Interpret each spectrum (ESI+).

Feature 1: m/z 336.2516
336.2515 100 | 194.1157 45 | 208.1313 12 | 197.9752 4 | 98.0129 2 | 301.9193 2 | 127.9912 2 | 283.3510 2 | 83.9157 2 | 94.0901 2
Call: Ion formula C18H35NNaO3+; adduct and structure open. Likely class: Carboxylic acids and derivatives. This scan alone may not settle the call. Confidence 0.90. It comes off at 608 s.
Possible structures for C18H35NO3 [M+Na]+ (probability): N-palmitoylglycine, CCCCCCCCCCCCCCCC(=O)NCC(=O)O: 22% | 9-(nonanoylamino)nonanoic Acid, CCCCCCCCC(=O)NCCCCCCCCC(=O)O: 3% | none of these: 75%
Peak formulas, by exact mass: m/z 194.1157 C9H17NNaO2+ | m/z 208.1313 C10H19NNaO2+ | m/z 336.2515 precursor

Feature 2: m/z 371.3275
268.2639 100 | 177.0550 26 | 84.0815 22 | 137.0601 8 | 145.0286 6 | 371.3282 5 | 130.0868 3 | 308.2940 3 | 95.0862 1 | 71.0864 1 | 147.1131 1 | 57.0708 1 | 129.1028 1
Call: Best ion formula, uncertain: C21H43N2O3+. Confidence 0.90. It comes off at 611 s.
Peak formulas, by exact mass: m/z 84.0815 C5H10N+ | m/z 137.0601 C8H9O2+ | m/z 268.2639 C17H34NO+ | m/z 371.3282 precursor

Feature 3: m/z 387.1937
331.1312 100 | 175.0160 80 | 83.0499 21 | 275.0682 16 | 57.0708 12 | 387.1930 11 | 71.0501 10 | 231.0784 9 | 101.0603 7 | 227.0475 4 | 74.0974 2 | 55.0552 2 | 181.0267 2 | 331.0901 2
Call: Best ion formula, uncertain: C21H27N2O5+. Confidence 0.75. It comes off at 613 s.
Peak formulas, by exact mass: m/z 57.0708 C4H9+ | m/z 71.0501 C4H7O+ | m/z 83.0499 C5H7O+ | m/z 101.0603 C5H9O2+ | m/z 275.0682 C13H11N2O5+ | m/z 331.1312 C17H19N2O5+ (C4H8 lost) | m/z 387.1930 precursor

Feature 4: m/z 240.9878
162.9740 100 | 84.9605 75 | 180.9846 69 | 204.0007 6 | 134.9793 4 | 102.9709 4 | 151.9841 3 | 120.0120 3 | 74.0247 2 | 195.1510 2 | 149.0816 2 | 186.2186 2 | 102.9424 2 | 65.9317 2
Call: Reads as inorganic or metal-containing ion. Confidence 0.80. It comes off at 613 s.

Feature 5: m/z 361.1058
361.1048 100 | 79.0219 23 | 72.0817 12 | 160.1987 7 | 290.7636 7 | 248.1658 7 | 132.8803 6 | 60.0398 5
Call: Ion formula C20H18NaO5+; adduct and structure open. Another ion of the same compound would help confirm this. It comes off at 616 s.

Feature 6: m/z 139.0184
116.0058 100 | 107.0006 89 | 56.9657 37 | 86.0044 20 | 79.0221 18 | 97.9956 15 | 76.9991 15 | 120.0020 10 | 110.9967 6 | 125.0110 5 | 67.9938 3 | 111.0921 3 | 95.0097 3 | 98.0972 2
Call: Reads as calcium adduct ion (CaC4H7N2O+). This scan alone may not settle the call. Confidence 0.91. It comes off at 616 s.

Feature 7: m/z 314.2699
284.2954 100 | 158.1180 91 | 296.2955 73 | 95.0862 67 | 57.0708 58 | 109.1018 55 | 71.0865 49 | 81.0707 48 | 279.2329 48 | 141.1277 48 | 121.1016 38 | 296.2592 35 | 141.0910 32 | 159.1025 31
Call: Ion C18H36NO3+, likely [M+H]+ of C18H35NO3; structure open. Confidence 0.74. It comes off at 619 s.
Peak formulas, by exact mass: m/z 57.0708 C4H9+ | m/z 71.0865 C5H11+ | m/z 81.0707 C6H9+ | m/z 95.0862 C7H11+ | m/z 109.1018 C8H13+ | m/z 121.1016 C9H13+ | m/z 141.0910 C8H13O2+ | m/z 141.1277 C9H17O+ | m/z 158.1180 C8H16NO2+ | m/z 159.1025 C8H15O3+ | m/z 279.2329 C18H31O2+ (H2O + NH3 lost) | m/z 296.2592 C18H34NO2+ (H2O lost)

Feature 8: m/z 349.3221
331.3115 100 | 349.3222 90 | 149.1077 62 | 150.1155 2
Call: Ion C22H41N2O+, likely [M+H]+ of C22H40N2O; structure open. Confidence 0.87. It comes off at 620 s.
Peak formulas, by exact mass: m/z 149.1077 C9H13N2+ | m/z 331.3115 C22H39N2+ (H2O lost) | m/z 349.3222 precursor

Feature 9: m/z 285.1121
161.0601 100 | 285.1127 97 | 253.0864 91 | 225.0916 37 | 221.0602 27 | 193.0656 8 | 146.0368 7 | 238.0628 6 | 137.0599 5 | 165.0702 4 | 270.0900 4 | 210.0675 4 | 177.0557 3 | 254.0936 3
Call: [M+H-H2O]+ of C17H18O5; best candidate, uncertain: guaiacyl chalcone, COc1cc(C=CC(O)c2ccc(O)c(OC)c2)ccc1O. Confidence 0.54. It comes off at 622 s.
Possible structures (probability): guaiacyl chalcone, COc1cc(C=CC(O)c2ccc(O)c(OC)c2)ccc1O as [M+H-H2O]+: 54% | COc1cc(C=C=Cc2ccc(O)c(OC)c2)ccc1O as [M+H]+: 4% | none of these: 42%
Peak formulas, by exact mass: m/z 137.0599 C8H9O2+ | m/z 161.0601 C10H9O2+ | m/z 165.0702 C13H9+ | m/z 193.0656 C14H9O+ (C3H8O3 lost) | m/z 221.0602 C15H9O2+ (C2H8O2 lost) | m/z 225.0916 C15H13O2+ (C2H4O2 lost) | m/z 253.0864 C16H13O3+ (CH4O lost) | m/z 285.1127 precursor

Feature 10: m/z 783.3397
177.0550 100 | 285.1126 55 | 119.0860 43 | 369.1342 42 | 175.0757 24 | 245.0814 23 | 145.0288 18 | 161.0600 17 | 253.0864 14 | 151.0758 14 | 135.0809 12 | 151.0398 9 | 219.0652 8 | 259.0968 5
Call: By mass alone: 135.0809 C9H11O+, 119.0860 C9H11+. It comes off at 623 s.

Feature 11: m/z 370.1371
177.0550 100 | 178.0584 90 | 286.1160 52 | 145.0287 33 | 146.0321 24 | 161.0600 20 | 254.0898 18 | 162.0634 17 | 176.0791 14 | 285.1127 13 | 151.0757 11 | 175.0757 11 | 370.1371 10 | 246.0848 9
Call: Best ion formula, uncertain: C21H21O6+. What was isolated is the M+1 isotope of that ion. It comes off at 623 s.

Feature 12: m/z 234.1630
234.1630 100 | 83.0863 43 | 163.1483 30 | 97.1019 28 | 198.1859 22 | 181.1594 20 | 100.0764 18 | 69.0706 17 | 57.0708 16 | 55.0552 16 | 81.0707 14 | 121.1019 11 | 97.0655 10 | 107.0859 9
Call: [M+H]+ of C12H24ClNO; a weak lead is 12-chlorododecanamide, NC(=O)CCCCCCCCCCCCl or something close to it. Confidence 0.63. It comes off at 632 s.
Possible structures for C12H24ClNO [M+H]+ (probability): 12-chlorododecanamide, NC(=O)CCCCCCCCCCCCl: 63% | none of these: 37%
Peak formulas, by exact mass: m/z 55.0552 C4H7+ | m/z 57.0708 C4H9+ | m/z 69.0706 C5H9+ | m/z 81.0707 C6H9+ | m/z 83.0863 C6H11+ | m/z 97.0655 C6H9O+ | m/z 97.1019 C7H13+ | m/z 100.0764 C5H10NO+ | m/z 107.0859 C8H11+ | m/z 121.1019 C9H13+ | m/z 198.1859 C12H24NO+ (HCl lost) | m/z 234.1630 precursor

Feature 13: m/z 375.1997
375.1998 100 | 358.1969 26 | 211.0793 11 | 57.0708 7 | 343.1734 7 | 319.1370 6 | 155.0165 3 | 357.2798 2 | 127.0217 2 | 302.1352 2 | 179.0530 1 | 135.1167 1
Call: Ion C22H31O3S+, likely [M+H]+ of C22H30O3S; structure open. Likely class: Benzene and substituted derivatives. Confidence 0.76. It comes off at 637 s.
Possible structures for C22H30O3S [M+H]+ (probability): Cc1cc(O)c(C(C)(C)C)cc1S(=O)c1cc(C(C)(C)C)c(O)cc1C: 36% | Cc1cc(S(=O)c2cc(C)c(O)c(C(C)(C)C)c2)cc(C(C)(C)C)c1O: 18% | none of these: 46%
Peak formulas, by exact mass: m/z 57.0708 C4H9+ | m/z 127.0217 C6H7OS+ | m/z 155.0165 C7H7O2S+ | m/z 211.0793 C11H15O2S+ | m/z 319.1370 C18H23O3S+ (C4H8 lost) | m/z 343.1734 C21H27O2S+ (CH4O lost) | m/z 358.1969 C22H30O2S+• | m/z 375.1998 precursor

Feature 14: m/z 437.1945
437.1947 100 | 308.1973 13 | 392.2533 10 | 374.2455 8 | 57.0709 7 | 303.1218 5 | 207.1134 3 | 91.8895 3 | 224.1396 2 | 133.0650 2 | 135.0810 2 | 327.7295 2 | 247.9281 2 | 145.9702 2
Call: Best ion formula, uncertain: C24H30NaO6+. This scan alone may not settle the call. It comes off at 644 s.

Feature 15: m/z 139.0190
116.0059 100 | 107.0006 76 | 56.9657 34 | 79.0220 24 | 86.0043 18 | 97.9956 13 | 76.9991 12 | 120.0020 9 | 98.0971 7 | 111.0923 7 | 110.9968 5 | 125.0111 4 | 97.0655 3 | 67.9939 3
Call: Unassigned. It comes off at 646 s.

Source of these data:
Source: Bacteroides vulgatus
MS platform: Q Exactive
Method: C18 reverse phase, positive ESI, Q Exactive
Treatment: chemical mixture added
Strain: ATCC 8482
Time: 6 h
Extract: methanol-water 1:1
Title: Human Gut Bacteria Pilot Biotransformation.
